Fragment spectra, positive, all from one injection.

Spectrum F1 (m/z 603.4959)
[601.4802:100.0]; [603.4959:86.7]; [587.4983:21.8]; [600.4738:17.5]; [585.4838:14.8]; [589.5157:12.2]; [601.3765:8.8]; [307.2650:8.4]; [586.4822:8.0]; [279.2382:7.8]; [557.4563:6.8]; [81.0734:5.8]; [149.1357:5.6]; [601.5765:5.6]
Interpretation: Ion formula probably C38H67O5+. RT 12.8 min.

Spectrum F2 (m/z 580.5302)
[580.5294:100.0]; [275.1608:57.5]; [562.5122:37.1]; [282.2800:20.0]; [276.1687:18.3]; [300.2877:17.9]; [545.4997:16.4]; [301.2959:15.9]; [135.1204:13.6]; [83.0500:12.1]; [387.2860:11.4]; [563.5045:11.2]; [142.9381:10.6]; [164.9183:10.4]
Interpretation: Ion formula probably C36H70NO4+. RT 12.8 min.

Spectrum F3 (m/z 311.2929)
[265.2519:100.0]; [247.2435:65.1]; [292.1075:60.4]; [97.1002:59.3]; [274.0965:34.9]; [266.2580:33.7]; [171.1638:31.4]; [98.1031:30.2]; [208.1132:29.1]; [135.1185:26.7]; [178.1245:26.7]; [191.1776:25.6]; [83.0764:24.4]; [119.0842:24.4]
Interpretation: A weak lead: FA 18:1 ethyl ester, C20H38O2, [M+H]+. RT 12.2 min.

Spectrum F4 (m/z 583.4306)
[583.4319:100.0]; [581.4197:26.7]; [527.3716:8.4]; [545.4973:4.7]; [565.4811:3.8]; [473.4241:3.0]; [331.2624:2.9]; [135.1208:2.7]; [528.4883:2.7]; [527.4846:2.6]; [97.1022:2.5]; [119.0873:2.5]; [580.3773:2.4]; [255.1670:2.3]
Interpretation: Small ions: 97.1022 C7H13+. Ranked ion formulas (unconfirmed): C32H59N2O7+ (51% of fragment height). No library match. RT 12.2 min.

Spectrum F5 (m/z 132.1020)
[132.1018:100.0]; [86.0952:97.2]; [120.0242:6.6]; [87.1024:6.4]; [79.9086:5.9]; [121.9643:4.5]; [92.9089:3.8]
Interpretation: Ion formula C6H14NO2+; adduct and structure open. A better scan would help confirm this. RT 12.1 min.

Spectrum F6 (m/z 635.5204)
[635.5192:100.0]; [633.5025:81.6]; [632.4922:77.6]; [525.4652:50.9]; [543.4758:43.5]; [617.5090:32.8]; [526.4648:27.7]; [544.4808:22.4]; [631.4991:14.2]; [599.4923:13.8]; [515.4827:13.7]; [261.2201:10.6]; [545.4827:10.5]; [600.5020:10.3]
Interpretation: Neutral losses: H2O to 617.5090. No confident formula. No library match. RT 12.4 min.

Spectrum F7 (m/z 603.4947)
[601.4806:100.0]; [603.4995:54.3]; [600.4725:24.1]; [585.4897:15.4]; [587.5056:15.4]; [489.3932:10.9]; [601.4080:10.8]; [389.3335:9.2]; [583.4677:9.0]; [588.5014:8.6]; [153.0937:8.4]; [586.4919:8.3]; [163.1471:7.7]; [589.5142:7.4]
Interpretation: Ion formula C38H67O5+; adduct and structure open. A better scan would help confirm this. RT 12.5 min.

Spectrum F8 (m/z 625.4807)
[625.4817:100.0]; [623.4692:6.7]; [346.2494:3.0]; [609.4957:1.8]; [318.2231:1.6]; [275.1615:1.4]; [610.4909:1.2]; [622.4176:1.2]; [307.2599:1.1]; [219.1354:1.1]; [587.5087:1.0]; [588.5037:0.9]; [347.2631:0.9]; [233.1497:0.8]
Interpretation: Ion formula probably C40H65O5+. A better scan would help confirm this. RT 12.5 min.

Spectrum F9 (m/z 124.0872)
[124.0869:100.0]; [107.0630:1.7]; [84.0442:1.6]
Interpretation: Ion formula probably C6H10N3+. A better scan would help confirm this. RT 12.3 min.

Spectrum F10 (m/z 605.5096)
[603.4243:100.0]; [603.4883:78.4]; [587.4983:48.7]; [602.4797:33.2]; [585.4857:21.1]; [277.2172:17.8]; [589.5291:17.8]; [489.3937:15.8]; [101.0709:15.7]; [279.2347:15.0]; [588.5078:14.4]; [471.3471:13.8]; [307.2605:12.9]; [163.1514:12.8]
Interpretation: Ion formula probably C38H69O5+. A better scan would help confirm this. Some main peaks are unassigned, so the spectrum may be mixed. RT 12.4 min.

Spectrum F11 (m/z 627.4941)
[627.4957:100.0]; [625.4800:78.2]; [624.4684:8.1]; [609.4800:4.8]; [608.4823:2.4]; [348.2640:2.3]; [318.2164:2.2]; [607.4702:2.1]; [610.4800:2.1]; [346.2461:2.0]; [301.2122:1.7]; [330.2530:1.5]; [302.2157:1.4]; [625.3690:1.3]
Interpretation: Ranked ion formulas (unconfirmed): C35H67N2O7+ (76% of fragment height). The first would be C35H66N2O7 as [M+H]+. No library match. RT 12.3 min.

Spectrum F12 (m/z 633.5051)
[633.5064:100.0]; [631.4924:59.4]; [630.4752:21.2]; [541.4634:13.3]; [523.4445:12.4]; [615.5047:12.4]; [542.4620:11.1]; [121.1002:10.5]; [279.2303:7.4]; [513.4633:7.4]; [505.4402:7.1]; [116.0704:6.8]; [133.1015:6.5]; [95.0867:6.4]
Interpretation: Ion formula probably C34H69N2O8+. A better scan would help confirm this. RT 12.1 min.

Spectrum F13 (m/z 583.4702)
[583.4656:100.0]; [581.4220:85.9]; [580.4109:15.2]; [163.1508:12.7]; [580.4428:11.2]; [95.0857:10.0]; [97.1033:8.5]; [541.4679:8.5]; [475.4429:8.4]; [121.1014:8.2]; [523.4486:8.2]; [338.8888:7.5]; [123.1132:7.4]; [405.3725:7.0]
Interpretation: Ion formula probably C36H64NaO4+. Another ion of the same compound would help confirm this. RT 12.5 min.

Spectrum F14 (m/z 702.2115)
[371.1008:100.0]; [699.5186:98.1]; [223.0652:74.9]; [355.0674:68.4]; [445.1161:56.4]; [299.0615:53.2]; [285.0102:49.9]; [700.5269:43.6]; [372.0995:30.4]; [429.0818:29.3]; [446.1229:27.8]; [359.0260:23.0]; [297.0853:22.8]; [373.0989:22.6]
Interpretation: Reads as siloxane background ion. (p = 0.95). RT 12.1 min.

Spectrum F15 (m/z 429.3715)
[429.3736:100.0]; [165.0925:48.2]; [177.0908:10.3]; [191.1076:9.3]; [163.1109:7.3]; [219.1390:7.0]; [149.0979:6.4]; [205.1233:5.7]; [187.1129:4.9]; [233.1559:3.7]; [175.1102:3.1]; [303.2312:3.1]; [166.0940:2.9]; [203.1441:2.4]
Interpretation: Ion formula probably C29H49O2+. RT 12.6 min.

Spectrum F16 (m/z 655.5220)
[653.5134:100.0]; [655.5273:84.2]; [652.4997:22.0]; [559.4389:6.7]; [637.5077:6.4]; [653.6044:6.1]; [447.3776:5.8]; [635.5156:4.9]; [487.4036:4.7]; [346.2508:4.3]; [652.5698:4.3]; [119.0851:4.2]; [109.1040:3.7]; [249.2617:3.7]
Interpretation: Ion formula probably C37H71N2O7+. A better scan would help confirm this. RT 13.1 min.

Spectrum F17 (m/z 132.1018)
[86.0959:100.0] (C5H12N+); [132.1017:64.1] (C6H14NO2+ precursor); [87.7755:4.8]
Interpretation: Ion C6H14NO2+, likely [M+H]+ of C6H13NO2; structure open. Likely class: Carboxylic acids and derivatives. A better scan would help confirm this. (p = 0.84). RT 12.8 min.
Ranked candidates for C6H13NO2 [M+H]+: Leucine, CC(C)CC(N)C(=O)O 0.45; Isoleucine, CCC(C)C(N)C(=O)O 0.07; none of these 0.48

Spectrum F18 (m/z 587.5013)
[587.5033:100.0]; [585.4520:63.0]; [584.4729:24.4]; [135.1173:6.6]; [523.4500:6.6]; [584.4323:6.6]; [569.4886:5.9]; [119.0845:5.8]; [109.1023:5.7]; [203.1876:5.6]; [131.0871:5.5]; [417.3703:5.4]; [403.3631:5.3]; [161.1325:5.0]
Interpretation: Ion formula probably C38H67O4+. A better scan would help confirm this. RT 12.5 min.

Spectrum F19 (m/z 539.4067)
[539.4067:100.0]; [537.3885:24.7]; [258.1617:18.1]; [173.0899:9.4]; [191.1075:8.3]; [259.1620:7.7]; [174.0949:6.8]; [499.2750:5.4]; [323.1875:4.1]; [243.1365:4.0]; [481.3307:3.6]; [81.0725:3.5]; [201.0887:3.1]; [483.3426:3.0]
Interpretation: Neutral losses: C4H8 to 483.3426. No confident formula. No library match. RT 12.4 min.

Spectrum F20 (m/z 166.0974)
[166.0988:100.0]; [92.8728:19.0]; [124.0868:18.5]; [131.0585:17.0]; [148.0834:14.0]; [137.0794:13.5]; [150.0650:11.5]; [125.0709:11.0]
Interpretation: Ion formula C8H12N3O+; adduct and structure open. A better scan would help confirm this. RT 13.1 min.

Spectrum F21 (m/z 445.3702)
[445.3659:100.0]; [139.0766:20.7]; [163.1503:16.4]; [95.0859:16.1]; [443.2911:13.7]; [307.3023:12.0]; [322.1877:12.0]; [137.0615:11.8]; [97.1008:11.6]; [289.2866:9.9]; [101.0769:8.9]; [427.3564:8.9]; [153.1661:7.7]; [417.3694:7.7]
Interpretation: Ion formula probably C29H49O3+. A better scan would help confirm this. RT 12.6 min.

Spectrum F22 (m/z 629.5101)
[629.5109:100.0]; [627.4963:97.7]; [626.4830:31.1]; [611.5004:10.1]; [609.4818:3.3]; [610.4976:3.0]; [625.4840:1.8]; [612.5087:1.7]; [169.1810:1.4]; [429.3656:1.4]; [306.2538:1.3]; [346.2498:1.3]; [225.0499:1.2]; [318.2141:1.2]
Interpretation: Ion formula probably C38H70NaO5+. RT 12.9 min.

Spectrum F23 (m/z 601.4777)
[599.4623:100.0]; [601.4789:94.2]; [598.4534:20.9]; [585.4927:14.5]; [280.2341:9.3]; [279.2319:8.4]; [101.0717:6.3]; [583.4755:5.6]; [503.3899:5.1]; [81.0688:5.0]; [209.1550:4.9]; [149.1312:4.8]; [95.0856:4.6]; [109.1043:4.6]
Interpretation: Small ions: 101.0717 C4H9N2O+. Ranked ion formulas (unconfirmed): C33H65N2O7+ (50% of fragment height). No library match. RT 12.1 min.

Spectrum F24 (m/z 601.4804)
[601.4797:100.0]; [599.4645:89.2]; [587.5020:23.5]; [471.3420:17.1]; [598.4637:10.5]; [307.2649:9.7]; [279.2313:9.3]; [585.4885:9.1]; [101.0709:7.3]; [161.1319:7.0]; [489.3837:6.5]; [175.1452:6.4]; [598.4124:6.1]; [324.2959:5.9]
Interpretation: Ion formula probably C38H65O5+. A better scan would help confirm this. RT 12.4 min.

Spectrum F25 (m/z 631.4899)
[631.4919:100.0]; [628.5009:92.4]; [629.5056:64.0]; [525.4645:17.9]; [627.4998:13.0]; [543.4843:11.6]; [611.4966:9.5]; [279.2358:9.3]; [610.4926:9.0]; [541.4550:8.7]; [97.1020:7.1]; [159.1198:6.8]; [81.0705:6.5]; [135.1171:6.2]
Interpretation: Small ions: 135.1171 C10H15+, 97.1020 C7H13+, 81.0705 C6H9+. No confident formula. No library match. RT 12.3 min.

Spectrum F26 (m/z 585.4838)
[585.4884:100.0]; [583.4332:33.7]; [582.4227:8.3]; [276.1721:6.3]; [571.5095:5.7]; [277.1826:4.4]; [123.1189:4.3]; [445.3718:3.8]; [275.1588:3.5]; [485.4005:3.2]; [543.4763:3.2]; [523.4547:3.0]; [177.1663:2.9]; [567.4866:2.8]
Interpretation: Ion formula probably C38H65O4+. A better scan would help confirm this. RT 12.9 min.

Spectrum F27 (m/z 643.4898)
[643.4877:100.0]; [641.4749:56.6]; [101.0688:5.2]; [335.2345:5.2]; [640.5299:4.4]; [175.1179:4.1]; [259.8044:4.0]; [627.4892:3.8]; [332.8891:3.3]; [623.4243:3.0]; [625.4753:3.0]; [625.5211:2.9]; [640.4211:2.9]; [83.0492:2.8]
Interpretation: Ion formula probably C38H68NaO6+. A better scan would help confirm this. RT 12.3 min.

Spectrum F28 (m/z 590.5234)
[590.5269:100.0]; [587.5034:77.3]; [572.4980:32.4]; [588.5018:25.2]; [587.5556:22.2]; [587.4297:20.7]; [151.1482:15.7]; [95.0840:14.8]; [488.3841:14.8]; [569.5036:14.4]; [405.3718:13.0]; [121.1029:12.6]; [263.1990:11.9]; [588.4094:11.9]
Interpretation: Small ions: 151.1482 C11H19+. No confident formula. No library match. RT 13.1 min.

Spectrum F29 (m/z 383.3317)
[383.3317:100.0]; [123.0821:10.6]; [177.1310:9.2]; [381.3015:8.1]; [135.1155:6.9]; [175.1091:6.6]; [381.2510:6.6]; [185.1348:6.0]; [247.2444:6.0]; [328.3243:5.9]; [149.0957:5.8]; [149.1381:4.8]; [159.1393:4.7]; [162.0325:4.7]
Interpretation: Ion formula probably C27H43O+. RT 12.7 min.

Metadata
Organism or sample type: Mus musculus
MS platform: maXis
Study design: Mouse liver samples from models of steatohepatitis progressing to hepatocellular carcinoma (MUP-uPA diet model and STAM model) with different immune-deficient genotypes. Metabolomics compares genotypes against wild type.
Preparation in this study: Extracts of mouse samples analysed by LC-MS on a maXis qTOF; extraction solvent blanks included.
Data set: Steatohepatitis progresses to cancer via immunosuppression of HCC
Tags: HCC, NAFLD, NASH
Accession: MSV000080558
